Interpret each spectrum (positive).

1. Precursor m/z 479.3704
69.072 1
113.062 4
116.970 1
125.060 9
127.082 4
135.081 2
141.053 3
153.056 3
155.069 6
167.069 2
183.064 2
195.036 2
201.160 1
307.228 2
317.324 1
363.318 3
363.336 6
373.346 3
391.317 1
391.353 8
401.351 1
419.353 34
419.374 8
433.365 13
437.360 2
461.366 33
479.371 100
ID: Ion formula probably C27H52NaO5+. Elutes at 5.4 min.
Annotated peaks: 125.060 C7H9O2+; 135.081 C9H11O+; 141.053 C5H10NaO3+; 153.056 C8H9O3+; 155.069 C6H12NaO3+; 167.069 C7H12NaO3+; 419.353 C27H47O3+; 419.374 C24H51O5+; 433.365 C26H50NaO3+; 437.360 C25H50NaO4+; 479.371 C27H52NaO5+ precursor

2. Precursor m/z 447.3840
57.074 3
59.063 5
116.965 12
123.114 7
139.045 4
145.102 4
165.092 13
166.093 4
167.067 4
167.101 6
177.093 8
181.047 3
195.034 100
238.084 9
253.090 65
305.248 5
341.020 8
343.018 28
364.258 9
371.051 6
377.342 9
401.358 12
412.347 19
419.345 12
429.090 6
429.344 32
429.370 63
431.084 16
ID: Ion formula probably C29H51O3+. Elutes at 4.1 min.

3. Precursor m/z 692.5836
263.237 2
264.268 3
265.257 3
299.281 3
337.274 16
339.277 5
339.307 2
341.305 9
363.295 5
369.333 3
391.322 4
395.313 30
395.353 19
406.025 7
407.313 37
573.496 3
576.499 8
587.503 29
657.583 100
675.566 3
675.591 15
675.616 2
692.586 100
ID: Ion formula probably C42H78NO6+. This scan alone may not settle the call. Elutes at 8.6 min.

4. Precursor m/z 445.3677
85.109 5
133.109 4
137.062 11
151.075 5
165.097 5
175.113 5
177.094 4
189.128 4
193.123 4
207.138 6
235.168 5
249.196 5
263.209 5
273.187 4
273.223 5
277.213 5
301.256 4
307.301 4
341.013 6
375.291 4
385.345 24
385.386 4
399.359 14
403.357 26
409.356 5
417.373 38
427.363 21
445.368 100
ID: The ion is C29H49O3+. This scan alone may not settle the call. Elutes at 7.1 min.

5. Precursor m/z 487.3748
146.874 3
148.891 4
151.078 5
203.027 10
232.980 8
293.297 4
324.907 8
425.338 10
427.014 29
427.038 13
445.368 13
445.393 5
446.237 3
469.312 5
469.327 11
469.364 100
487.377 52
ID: Ion formula probably C31H51O4+. This scan alone may not settle the call. Elutes at 4.6 min.

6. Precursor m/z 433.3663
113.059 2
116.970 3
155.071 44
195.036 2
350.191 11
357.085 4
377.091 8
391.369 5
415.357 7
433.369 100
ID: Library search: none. Formula candidates: C28H49O3+ (score 0.92, explains 45%). Top candidate: [M+H]+ of C28H48O3. If C28H49O3+: main product ions: 415.357 C28H47O2+, 155.071 C8H11O3+, 113.059 C6H9O2+. Mass differences fit H2O to 415.357. Elutes at 4.7 min.

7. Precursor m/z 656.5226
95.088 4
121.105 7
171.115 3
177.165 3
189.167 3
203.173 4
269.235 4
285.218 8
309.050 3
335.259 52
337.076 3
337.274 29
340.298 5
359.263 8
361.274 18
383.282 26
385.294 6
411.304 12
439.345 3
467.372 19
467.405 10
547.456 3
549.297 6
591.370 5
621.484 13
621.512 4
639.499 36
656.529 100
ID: Ion formula probably C41H70NO5+. Elutes at 6.8 min.
Annotated peaks: 177.165 C13H21+; 335.259 C21H35O3+; 337.274 C21H37O3+; 359.263 C26H33N+•; 361.274 C23H37O3+; 383.282 C22H39O5+; 385.294 C22H41O5+; 467.372 C28H51O5+; 639.499 C41H67O5+; 656.529 C41H70NO5+ precursor

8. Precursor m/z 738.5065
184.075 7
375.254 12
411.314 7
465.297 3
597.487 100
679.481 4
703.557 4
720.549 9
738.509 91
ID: The ion is C41H73NO8P+. Elutes at 5.6 min.

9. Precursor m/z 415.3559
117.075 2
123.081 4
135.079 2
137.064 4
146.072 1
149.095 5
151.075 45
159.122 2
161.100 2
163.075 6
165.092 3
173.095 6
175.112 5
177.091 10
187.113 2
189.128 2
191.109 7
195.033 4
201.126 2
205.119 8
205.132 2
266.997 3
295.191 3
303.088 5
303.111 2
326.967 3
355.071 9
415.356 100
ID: Ion formula probably C28H47O2+. This spectrum alone may not be enough to confirm it. Elutes at 4.9 min.

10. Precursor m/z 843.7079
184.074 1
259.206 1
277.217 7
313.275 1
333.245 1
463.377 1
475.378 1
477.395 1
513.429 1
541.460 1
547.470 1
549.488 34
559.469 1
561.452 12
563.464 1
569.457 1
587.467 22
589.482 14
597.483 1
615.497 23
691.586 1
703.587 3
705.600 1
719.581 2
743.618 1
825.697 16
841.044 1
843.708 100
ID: Ion formula probably C53H95O7+. This ion alone may not settle the call. Confidence 0.79. Elutes at 8.9 min.
Annotated peaks: 277.217 C18H29O2+; 547.470 C35H63O4+; 549.488 C35H65O4+; 561.452 C35H61O5+; 587.467 C37H63O5+; 589.482 C37H65O5+; 615.497 C39H67O5+; 703.587 C44H79O6+; 719.581 C44H79O7+; 825.697 C53H93O6+; 843.708 C53H95O7+ precursor

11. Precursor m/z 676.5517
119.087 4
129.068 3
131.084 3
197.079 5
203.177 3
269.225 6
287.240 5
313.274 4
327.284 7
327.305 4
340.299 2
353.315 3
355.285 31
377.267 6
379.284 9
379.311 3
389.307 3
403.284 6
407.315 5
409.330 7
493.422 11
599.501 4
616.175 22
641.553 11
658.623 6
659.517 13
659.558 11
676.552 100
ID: Ion formula probably C41H74NO6+. Elutes at 8.0 min.

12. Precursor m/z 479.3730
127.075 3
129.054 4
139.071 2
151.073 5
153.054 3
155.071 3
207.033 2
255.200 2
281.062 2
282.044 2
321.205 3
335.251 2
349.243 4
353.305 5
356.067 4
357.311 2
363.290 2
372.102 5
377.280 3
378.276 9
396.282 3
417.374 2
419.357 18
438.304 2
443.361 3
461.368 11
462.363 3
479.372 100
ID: Ion formula probably C29H51O5+. Elutes at 4.4 min.

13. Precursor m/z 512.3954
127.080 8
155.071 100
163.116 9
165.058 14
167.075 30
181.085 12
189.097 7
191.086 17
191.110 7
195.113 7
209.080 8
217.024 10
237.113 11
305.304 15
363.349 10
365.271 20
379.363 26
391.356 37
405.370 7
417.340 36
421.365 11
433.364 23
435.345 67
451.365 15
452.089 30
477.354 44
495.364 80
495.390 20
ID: Ion formula probably C29H54NO6+. This scan alone may not settle the call. Elutes at 4.1 min.

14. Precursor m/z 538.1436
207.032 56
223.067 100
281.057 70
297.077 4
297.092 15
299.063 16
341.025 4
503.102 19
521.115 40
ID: Likely siloxane background ion. Confidence 0.95. Elutes at 4.0 min.

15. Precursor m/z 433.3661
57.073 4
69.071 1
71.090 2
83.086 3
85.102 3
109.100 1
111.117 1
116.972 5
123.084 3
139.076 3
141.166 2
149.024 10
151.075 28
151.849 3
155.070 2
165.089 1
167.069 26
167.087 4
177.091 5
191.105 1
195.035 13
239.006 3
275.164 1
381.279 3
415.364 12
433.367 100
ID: Ion formula probably C28H49O3+. Elutes at 5.2 min.

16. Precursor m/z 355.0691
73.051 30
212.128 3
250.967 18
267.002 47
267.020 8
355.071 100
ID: Likely siloxane background ion. Confidence 0.95. Elutes at 5.3 min.

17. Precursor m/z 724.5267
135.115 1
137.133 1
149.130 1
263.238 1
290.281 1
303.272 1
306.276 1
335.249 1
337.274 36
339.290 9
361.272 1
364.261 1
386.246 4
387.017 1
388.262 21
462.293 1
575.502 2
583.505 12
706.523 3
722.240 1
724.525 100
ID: Tentatively the lipid PE O-36:5 (C41H74NO7P, [M+H]+). Confidence 0.62. Elutes at 6.4 min.
Annotated peaks: 337.274 C21H37O3+; 339.290 C21H39O3+; 386.246 C20H37NO4P+; 388.262 C20H39NO4P+; 575.502 C37H67O4+; 724.525 C41H75NO7P+ precursor

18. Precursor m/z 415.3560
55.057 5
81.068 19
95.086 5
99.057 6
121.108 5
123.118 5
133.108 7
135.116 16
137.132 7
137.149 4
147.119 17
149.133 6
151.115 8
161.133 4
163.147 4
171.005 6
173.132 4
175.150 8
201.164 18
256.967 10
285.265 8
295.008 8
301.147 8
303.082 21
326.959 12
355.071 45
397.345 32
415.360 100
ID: Ion formula probably C28H47O2+. Elutes at 4.2 min.

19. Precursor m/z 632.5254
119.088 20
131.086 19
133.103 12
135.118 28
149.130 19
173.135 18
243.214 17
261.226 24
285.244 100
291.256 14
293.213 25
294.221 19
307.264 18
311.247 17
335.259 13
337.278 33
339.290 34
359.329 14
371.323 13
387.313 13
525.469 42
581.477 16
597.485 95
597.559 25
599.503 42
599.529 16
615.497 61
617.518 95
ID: The ion is C39H70NO5+. Elutes at 7.2 min.

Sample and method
Species named by the depositors: Homo sapiens/Rattus norvegicus
Sample: method: QTOF positive mode
Title: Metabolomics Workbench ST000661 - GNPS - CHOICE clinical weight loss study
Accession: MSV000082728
